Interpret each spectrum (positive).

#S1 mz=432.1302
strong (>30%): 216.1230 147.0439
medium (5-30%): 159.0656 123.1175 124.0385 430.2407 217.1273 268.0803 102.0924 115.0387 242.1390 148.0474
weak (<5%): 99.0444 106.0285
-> Small ions: 115.0387 C5H7O3+. Formula: undetermined. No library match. Retention 235 s.

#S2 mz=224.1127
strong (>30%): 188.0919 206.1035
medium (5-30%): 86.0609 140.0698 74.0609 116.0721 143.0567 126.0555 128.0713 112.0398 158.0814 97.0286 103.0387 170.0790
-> Ion formula probably C8H18NO6+. This ion alone may not settle the call. Estimated probability 0.88. Retention 13 s.
Fragment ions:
- 74.0609: C3H8NO+
- 86.0609: C4H8NO+
- 97.0286: C5H5O2+
- 103.0387: C4H7O3+
- 112.0398: C5H6NO2+
- 126.0555: C6H8NO2+ loss of C2H10O4
- 128.0713: C6H10NO2+ loss of C2H8O4
- 140.0698: C7H10NO2+ loss of CH8O4
- 158.0814: C7H12NO3+ loss of CH6O3
- 188.0919: C8H14NO4+ loss of 2 H2O

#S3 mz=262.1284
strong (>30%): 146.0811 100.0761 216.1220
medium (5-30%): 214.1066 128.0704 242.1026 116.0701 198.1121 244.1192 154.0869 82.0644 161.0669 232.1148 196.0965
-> Ion C11H20NO6+, likely [M+H]+ of C11H19NO6; structure open. Estimated probability 0.83. Retention 18 s.
Fragment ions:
- 82.0644: C5H8N+
- 100.0761: C5H10NO+
- 116.0701: C5H10NO2+
- 128.0704: C6H10NO2+
- 146.0811: C6H12NO3+
- 154.0869: C8H12NO2+
- 196.0965: C10H14NO3+ loss of CH6O3
- 198.1121: C10H16NO3+ loss of CH2O2 + H2O
- 214.1066: C10H16NO4+ loss of CH4O2
- 216.1220: C10H18NO4+ loss of CH2O2

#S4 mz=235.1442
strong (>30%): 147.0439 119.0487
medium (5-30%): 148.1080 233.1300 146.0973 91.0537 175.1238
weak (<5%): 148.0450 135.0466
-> Tentatively Coumaroyl putrescin, NCCCCNC(=O)C=Cc1ccc(O)cc1 (C13H18N2O2, [M+H]+). Likely class: Cinnamic acids and derivatives. Estimated probability 0.56. Retention 47 s.
Fragment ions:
- 91.0537: C7H7+
- 119.0487: C8H7O+
- 146.0973: C10H12N+ loss of C3H7NO2
- 147.0439: C9H7O2+ loss of C4H12N2
- 175.1238: C11H15N2+ loss of C2H4O2
Structure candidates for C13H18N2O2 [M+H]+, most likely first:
- Coumaroyl putrescin, NCCCCNC(=O)C=Cc1ccc(O)cc1, p=0.56
- none of these, p=0.44

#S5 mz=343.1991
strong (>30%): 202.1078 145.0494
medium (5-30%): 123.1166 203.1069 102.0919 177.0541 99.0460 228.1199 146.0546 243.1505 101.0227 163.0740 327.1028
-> Small ions: 123.1166 C9H15+, 102.0919 C5H12NO+, 101.0227 C4H5O3+. Formula: undetermined. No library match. Retention 205 s.

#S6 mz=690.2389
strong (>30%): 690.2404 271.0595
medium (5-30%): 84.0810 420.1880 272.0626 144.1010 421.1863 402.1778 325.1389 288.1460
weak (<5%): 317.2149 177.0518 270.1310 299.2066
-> Ion formula probably C33H40NO15+. A better scan would help confirm this. Estimated probability 0.81. Retention 238 s.
Fragment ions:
- 84.0810: C5H10N+
- 144.1010: C7H14NO2+
- 271.0595: C15H11O5+
- 421.1863: C22H29O8+
- 690.2404: C33H40NO15+ (precursor)

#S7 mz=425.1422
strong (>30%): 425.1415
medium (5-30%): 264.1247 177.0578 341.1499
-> The ion is C18H26NaO10+. This ion alone may not settle the call. Retention 182 s.

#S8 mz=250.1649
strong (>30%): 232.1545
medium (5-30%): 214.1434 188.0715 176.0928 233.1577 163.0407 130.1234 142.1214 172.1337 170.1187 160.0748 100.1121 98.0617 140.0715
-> Ion C11H24NO5+, likely [M+H]+ of C11H23NO5; structure open. A better scan would help confirm this. Estimated probability 0.91. Retention 29 s.
Fragment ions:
- 100.1121: C6H14N+
- 130.1234: C7H16NO+
- 172.1337: C9H18NO2+ loss of C2H6O3
- 214.1434: C11H20NO3+ loss of 2 H2O
- 232.1545: C11H22NO4+ loss of H2O
Structure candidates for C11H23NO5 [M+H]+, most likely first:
- 3,4,5,6-tetrahydroxy-2-(pentylamino)hexanal, CCCCCNC(C=O)C(O)C(O)C(O)CO, p=0.08
- CC(C)CCNCC1OC(O)(CO)C(O)C1O, p=0.04
- none of these, p=0.88

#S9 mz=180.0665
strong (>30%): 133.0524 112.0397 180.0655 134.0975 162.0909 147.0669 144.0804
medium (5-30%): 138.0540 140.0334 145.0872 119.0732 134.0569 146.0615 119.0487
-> Ion C9H10NO3+, likely [M+H]+ of C9H9NO3; structure open. A better scan would help confirm this. Estimated probability 0.74. Retention 25 s.
Fragment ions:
- 112.0397: C5H6NO2+ loss of C4H4O
- 119.0487: C8H7O+ loss of CH3NO2
- 119.0732: C8H9N+•
- 133.0524: C8H7NO+•
- 138.0540: C7H8NO2+ loss of C2H2O
- 140.0334: C6H6NO3+ loss of C3H4
- 180.0655: C9H10NO3+ (precursor)

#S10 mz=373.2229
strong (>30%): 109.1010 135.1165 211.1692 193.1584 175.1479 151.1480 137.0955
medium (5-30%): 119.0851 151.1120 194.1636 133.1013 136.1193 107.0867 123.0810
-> Ion C19H33O7+, likely [M+H]+ of C19H32O7; structure open. Likely class: Fatty Acyls. Estimated probability 0.97. Retention 246 s.
Fragment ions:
- 109.1010: C8H13+
- 119.0851: C9H11+
- 123.0810: C8H11O+
- 133.1013: C10H13+
- 135.1165: C10H15+
- 137.0955: C9H13O+
- 151.1120: C10H15O+
- 151.1480: C11H19+
- 175.1479: C13H19+
- 193.1584: C13H21O+
- 211.1692: C13H23O2+
Structure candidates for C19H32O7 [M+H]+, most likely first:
- CC1=CC(=O)CC(C)(C)C1CCC(C)OC1OC(CO)C(O)C(O)C1O, p=0.12
- none of these, p=0.88

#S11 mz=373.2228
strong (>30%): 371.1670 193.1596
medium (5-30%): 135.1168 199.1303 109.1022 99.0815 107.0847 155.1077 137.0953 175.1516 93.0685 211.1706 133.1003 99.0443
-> Mass differences fit C6H12O6 to 193.1596. Small ions: 135.1168 C10H15+, 99.0443 C5H7O2+. Formula: undetermined. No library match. Retention 215 s.

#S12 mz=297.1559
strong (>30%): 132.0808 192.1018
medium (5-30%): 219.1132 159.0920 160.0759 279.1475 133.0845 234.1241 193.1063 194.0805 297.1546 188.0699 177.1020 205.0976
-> Tentative formulas, best first: C13H21N4O4+ (score 0.85, explains 80%). If right, neutral C13H20N4O4, [M+H]+. Under C13H21N4O4+: fragments: 234.1241 C12H16N3O2+, 219.1132 C12H15N2O2+, 205.0976 C11H13N2O2+, 194.0805 C10H12NO3+, 192.1018 C11H14NO2+, 188.0699 C11H10NO2+, 177.1020 C10H13N2O+, 160.0759 C10H10NO+, 159.0920 C10H11N2+, 132.0808 C9H10N+. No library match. Retention 53 s.

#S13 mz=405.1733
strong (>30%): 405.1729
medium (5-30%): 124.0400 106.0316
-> The ion is C16H30NaO10+. This ion alone may not settle the call. Retention 196 s.

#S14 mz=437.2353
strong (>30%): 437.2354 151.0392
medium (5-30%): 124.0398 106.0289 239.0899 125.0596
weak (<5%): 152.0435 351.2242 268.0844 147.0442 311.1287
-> [M+Na]+ of C18H38O10, probably Nonaethylene glycol, OCCOCCOCCOCCOCCOCCOCCOCCOCCO. Likely class: Organooxygen compounds. This ion alone may not settle the call. Estimated probability 0.72. Retention 211 s.
Fragment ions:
- 125.0596: C7H9O2+
- 151.0392: C8H7O3+
- 437.2354: C18H38NaO10+ (precursor)

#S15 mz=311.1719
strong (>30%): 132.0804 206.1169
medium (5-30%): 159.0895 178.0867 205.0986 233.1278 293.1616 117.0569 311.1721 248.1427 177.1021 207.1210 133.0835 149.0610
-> Mass differences fit H2O to 293.1616. Tentative formulas, best first: C14H23N4O4+ (score 0.89, explains 75%). If right, neutral C14H22N4O4, [M+H]+. Under C14H23N4O4+: fragment formulas: 293.1616 C14H21N4O3+, 233.1278 C13H17N2O2+, 206.1169 C12H16NO2+, 178.0867 C10H12NO2+, 177.1021 C10H13N2O+, 132.0804 C9H10N+. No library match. Retention 127 s.

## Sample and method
Source given for the study: food metagenome
Instrument: maXis
Study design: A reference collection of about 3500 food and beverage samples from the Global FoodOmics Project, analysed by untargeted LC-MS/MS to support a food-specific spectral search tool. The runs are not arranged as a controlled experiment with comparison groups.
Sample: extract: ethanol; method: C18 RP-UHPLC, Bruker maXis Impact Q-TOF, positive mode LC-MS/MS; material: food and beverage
Data set: Global Foodomics dataset 3500
Accession: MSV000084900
